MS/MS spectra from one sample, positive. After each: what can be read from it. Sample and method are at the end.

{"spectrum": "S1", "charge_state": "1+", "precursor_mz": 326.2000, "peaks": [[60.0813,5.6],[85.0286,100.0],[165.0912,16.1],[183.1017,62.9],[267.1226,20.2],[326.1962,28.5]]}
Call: By mass alone: 85.0286 C4H5O2+, 60.0813 C3H10N+. Candidate ion formulas, none certain: C14H32NO5S+ 0.09. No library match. It comes off at 3.4 min.

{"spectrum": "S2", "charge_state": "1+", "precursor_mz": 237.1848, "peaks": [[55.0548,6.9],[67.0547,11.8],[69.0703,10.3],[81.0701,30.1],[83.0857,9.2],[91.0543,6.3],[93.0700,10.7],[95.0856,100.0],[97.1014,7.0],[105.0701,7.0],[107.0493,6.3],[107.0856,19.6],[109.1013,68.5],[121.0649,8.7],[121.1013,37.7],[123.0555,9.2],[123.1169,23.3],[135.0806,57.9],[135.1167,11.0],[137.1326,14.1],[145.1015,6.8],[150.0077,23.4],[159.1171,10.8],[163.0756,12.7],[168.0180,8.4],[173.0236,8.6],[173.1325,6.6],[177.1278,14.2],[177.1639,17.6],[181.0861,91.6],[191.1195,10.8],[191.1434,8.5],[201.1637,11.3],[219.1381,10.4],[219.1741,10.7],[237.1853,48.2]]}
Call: Ion C15H25O2+, likely [M+H]+ of C15H24O2; structure open. It comes off at 3.4 min.
Ranked candidates for C15H24O2 [M+H]+: 8% farnesoic acid, CC(C)=CCCC(C)=CCCC(C)=CC(=O)O | 5% Sanghuanglin, C=C1CCCC(C)(C)C1CCC(C)=CC(=O)O | 87% none of these
Peak formulas, by exact mass: m/z 55.0548 C4H7+ | m/z 67.0547 C5H7+ | m/z 69.0703 C5H9+ | m/z 81.0701 C6H9+ | m/z 83.0857 C6H11+ | m/z 91.0543 C7H7+ | m/z 93.0700 C7H9+ | m/z 95.0856 C7H11+ | m/z 97.1014 C7H13+ | m/z 105.0701 C8H9+ | m/z 107.0493 C7H7O+ | m/z 107.0856 C8H11+ | m/z 109.1013 C8H13+ | m/z 121.0649 C8H9O+ | m/z 121.1013 C9H13+ | m/z 123.1169 C9H15+ | m/z 135.0806 C9H11O+ | m/z 135.1167 C10H15+ | m/z 137.1326 C10H17+ | m/z 159.1171 C12H15+ (loss of C3H10O2) | m/z 173.1325 C13H17+ (loss of C2H8O2) | m/z 177.1278 C12H17O+ (loss of C3H8O) | m/z 177.1639 C13H21+ (loss of C2H4O2) | m/z 191.1434 C13H19O+ (loss of C2H6O) | m/z 201.1637 C15H21+ (loss of 2 H2O) | m/z 219.1741 C15H23O+ (loss of H2O) | m/z 237.1853 precursor

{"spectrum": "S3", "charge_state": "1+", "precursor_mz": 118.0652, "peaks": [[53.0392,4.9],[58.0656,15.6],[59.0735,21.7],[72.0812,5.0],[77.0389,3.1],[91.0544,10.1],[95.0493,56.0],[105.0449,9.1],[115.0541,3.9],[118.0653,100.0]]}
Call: The ion is C8H8N+. It comes off at 3.4 min.

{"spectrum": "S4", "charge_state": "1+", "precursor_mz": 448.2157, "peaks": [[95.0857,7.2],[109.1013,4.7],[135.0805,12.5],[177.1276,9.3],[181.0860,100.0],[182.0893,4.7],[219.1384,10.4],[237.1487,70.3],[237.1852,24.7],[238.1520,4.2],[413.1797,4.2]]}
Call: Best ion formula, uncertain: C20H34NO10+. It comes off at 3.4 min.
Peak formulas, by exact mass: m/z 95.0857 C7H11+ | m/z 109.1013 C8H13+ | m/z 135.0805 C9H11O+ | m/z 177.1276 C12H17O+ | m/z 181.0860 C10H13O3+ | m/z 219.1384 C14H19O2+ | m/z 237.1487 C14H21O3+ | m/z 237.1852 C15H25O2+ | m/z 413.1797 C20H29O9+ (loss of H2O + NH3)

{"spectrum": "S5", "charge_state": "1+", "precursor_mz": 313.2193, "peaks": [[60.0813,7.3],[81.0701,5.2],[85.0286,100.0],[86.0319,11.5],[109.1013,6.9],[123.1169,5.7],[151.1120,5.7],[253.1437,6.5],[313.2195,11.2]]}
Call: By mass alone: 123.1169 C9H15+, 109.1013 C8H13+, 85.0286 C4H5O2+, 81.0701 C6H9+, 60.0813 C3H10N+. Formula: undetermined. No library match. It comes off at 3.4 min.

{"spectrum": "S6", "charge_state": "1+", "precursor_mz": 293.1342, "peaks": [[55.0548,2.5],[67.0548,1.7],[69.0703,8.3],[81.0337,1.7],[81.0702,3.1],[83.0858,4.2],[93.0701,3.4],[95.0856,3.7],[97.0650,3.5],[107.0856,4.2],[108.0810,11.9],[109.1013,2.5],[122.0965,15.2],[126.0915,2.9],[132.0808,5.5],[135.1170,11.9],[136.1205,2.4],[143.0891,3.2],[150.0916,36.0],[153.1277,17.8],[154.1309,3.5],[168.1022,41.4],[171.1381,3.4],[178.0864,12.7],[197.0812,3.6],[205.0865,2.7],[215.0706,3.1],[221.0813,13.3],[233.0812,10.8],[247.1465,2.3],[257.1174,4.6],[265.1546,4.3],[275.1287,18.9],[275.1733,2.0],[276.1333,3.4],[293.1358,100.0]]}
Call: Best ion formula, uncertain: C14H22NaO5+. This scan alone may not settle the call. Some main peaks are unassigned, so the spectrum may be mixed. It comes off at 3.4 min.

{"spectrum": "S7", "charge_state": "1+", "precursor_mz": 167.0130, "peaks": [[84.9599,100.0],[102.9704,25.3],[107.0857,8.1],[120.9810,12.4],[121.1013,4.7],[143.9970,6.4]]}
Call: Reads as inorganic or metal-containing ion. It comes off at 3.4 min.

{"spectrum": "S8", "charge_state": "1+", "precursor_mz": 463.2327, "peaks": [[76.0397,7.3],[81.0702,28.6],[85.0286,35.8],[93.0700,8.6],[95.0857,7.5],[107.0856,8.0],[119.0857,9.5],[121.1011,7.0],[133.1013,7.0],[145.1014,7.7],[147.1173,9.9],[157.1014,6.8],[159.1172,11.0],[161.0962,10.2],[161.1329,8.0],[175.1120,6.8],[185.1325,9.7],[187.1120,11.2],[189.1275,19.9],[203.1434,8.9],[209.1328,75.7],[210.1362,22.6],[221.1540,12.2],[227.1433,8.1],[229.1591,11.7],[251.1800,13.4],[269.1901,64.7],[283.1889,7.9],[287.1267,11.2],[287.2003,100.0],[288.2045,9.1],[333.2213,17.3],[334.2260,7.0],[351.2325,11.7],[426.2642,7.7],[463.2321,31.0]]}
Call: Ion C25H35O8+, likely [M+H]+ of C25H34O8; structure open. It comes off at 3.4 min.
Ranked candidates for C25H34O8 [M+H]+: 7% 6-dehydrotestosterone 17-glucosiduronic acid, CC12CCC(=O)C=C1C=CC1C2CCC2(C)C(OC3OC(C(=O)O)C(O)C(O)C3O)CCC12 | 5% CC12CCC3C(CC=C4C=C(OC5OC(C(=O)O)C(O)C(O)C5O)CCC43C)C1CCC2=O | 88% none of these
Peak formulas, by exact mass: m/z 81.0702 C6H9+ | m/z 85.0286 C4H5O2+ | m/z 93.0700 C7H9+ | m/z 95.0857 C7H11+ | m/z 107.0856 C8H11+ | m/z 119.0857 C9H11+ | m/z 121.1011 C9H13+ | m/z 133.1013 C10H13+ | m/z 145.1014 C11H13+ | m/z 147.1173 C11H15+ | m/z 157.1014 C12H13+ | m/z 159.1172 C12H15+ | m/z 161.0962 C11H13O+ | m/z 161.1329 C12H17+ | m/z 175.1120 C12H15O+ | m/z 185.1325 C14H17+ | m/z 187.1120 C13H15O+ | m/z 189.1275 C13H17O+ | m/z 203.1434 C14H19O+ | m/z 209.1328 C16H17+ | m/z 221.1540 C14H21O2+ | m/z 227.1433 C16H19O+ | m/z 229.1591 C16H21O+ | m/z 251.1800 C19H23+ | m/z 269.1901 C19H25O+ | m/z 287.1267 C17H19O4+ | m/z 287.2003 C19H27O2+ | m/z 333.2213 C24H29O+ | m/z 351.2325 C24H31O2+ | m/z 463.2321 precursor

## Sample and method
Source: Homo sapiens
Acquired on: Q Exactive
Clinical group: healthy
Method: C18 positive ESI, Q Exactive
Material: urine
Extract: methanol
Dataset: Amerindians UrbanizationGradient
